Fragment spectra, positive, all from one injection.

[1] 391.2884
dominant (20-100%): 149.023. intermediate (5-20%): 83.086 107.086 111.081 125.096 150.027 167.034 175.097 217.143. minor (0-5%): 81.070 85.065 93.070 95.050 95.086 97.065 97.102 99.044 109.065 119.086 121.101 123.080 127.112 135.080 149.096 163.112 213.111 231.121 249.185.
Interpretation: Small ions: 111.081 C7H11O+, 107.086 C8H11+, 83.086 C6H11+. Ranked ion formulas (unconfirmed): C21H43O4S+, score 0.15. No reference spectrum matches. Retention time: 3.5 min.

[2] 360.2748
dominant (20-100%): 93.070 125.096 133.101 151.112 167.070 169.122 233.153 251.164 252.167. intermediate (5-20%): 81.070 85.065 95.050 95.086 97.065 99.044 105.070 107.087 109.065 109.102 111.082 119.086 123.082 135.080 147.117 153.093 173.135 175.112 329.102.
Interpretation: Tentative composition C19H38NO5+. This spectrum alone may not be enough to confirm it. Estimated probability 0.58. Retention time: 3.5 min.
Fragment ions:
175.112: C12H15O+ (loss of C7H23NO4)
169.122: C10H17O2+ (loss of C9H21NO3)
167.070: C9H11O3+ (loss of C10H27NO2)
151.112: C10H15O+
147.117: C11H15+
119.086: C9H11+
109.102: C8H13+
109.065: C7H9O+
105.070: C8H9+
99.044: C5H7O2+
97.065: C6H9O+
95.086: C7H11+
95.050: C6H7O+
93.070: C7H9+
85.065: C5H9O+
81.070: C6H9+

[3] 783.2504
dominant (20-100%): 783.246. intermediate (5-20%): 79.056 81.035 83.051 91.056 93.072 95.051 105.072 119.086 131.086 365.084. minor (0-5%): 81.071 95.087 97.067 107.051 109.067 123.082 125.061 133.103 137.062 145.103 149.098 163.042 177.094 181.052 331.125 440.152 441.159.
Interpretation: Likely formula C37H44O17 ([M+Na]+, ion C37H44NaO17+). Retention time: 3.2 min.

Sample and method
Species: Homo sapiens
Instrument: Q Exactive
Material: skin swab
Dataset: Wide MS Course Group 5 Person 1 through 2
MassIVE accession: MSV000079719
